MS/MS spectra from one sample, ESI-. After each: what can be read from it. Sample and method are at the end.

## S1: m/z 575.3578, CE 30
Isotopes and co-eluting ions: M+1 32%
75.009: 100 = C2H3O3-, 113.024: 64 = C5H5O3-, 85.029: 45 = C4H5O2-, 498.287: 23, 559.360: 17, 116.928: 11, 157.014: 10 = C6H5O5-, 558.350: 9
162.838: 9, 267.070: 9, 64.041: 9, 114.028: 8, 129.019: 8 = C5H5O4-, 281.243: 7, 99.009: 7 = C4H3O3-, 95.014: 7 = C5H3O2-
175.025: 7 = C6H7O6-, 87.008: 6 = C3H3O3-, 152.995: 5
Result: Tentative composition C33H51O8-. Likely class: Steroids and steroid derivatives. Estimated probability 0.68. Elutes at 5.7 min.
Chance of each structure for C33H52O8 [M-H]-: 0.17 calcidiol 3-O-(beta-glucuronide), C=C1CCC(OC2OC(C(=O)O)C(O)C(O)C2O)CC1=CC=C1CCCC2(C)C1CCC2C(C)CCCC(C)(C)O | 0.08 calcidiol 25-O-(beta-glucuronide), C=C1CCC(O)CC1=CC=C1CCCC2(C)C1CCC2C(C)CCCC(C)(C)OC1OC(C(=O)O)C(O)C(O)C1O | 0.75 something else

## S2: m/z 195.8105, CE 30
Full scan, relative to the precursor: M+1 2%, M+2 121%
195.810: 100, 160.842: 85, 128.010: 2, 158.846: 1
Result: Reads as inorganic or metal-containing ion. This scan alone may not settle the call. Estimated probability 0.75. Elutes at 5.7 min.

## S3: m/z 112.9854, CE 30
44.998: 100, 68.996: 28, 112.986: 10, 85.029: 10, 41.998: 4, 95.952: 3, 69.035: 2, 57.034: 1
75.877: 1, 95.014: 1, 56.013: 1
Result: The ion is C2F3O2-. Some main peaks are unassigned, so the spectrum may be mixed. Elutes at 5.7 min.

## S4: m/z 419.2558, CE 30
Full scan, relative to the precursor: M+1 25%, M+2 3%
283.263: 100 = C18H35O2- loss of C3H5O4P, 152.995: 14 = C3H6O5P-, 419.256: 3 = precursor, 284.267: 2
Result: [M-H]- of C21H41O6P; a weak lead is CPA(18:0/0:0), CCCCCCCCCCCCCCCCCC(=O)OCC1COP(=O)(O)O1 or something close to it. Likely class: Glycerophospholipids. Estimated probability 0.59. Elutes at 5.7 min.
Chance of each structure for C21H41O6P [M-H]-: 0.59 CPA(18:0/0:0), CCCCCCCCCCCCCCCCCC(=O)OCC1COP(=O)(O)O1 | 0.41 something else

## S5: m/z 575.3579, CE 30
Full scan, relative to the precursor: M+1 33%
75.009: 100 = C2H3O3-, 113.024: 66 = C5H5O3-, 85.029: 57 = C4H5O2-, 559.355: 33, 498.288: 22, 157.014: 19 = C6H5O5-, 129.019: 18 = C5H5O4-, 175.024: 10 = C6H7O6-
116.928: 9, 114.027: 9, 71.014: 8 = C3H3O2-, 517.345: 8, 86.033: 8, 76.012: 7, 64.041: 7, 72.993: 7 = C2HO3-
116.012: 6, 162.839: 6, 509.365: 6, 152.996: 6, 289.119: 5, 95.014: 5 = C5H3O2-, 340.748: 4
Result: Tentative composition C33H51O8-. Likely class: Steroids and steroid derivatives. Estimated probability 0.68. Elutes at 5.7 min.
Chance of each structure for C33H52O8 [M-H]-: 0.17 calcidiol 3-O-(beta-glucuronide), C=C1CCC(OC2OC(C(=O)O)C(O)C(O)C2O)CC1=CC=C1CCCC2(C)C1CCC2C(C)CCCC(C)(C)O | 0.08 calcidiol 25-O-(beta-glucuronide), C=C1CCC(O)CC1=CC=C1CCCC2(C)C1CCC2C(C)CCCC(C)(C)OC1OC(C(=O)O)C(O)C(O)C1O | 0.75 something else

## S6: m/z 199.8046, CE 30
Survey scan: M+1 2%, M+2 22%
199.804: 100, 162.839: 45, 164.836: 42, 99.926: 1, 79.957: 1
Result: Reads as inorganic or metal-containing ion. This scan alone may not settle the call. Estimated probability 0.78. Elutes at 5.6 min.

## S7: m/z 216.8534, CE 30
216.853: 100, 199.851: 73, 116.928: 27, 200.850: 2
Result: Reads as inorganic or metal-containing ion. Estimated probability 0.80. Elutes at 5.6 min.

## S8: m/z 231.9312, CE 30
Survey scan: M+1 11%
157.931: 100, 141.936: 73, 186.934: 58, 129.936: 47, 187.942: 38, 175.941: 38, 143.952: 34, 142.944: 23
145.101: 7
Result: Reads as inorganic or metal-containing ion. Estimated probability 0.80. Elutes at 5.6 min.

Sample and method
Species: Mus musculus
Instrument: Thermo Orbitrap Exploris 120
Strain: C57BL/6J
Dose: 12 mg/kg
Material: ileal contents
Time: 8 weeks
Extract: 80% methanol-water
Treatment: sodium fluoride (gavage)
Project: High fluoride exposure disrupts the intestinal microbiota and induces intestinal barrier damage
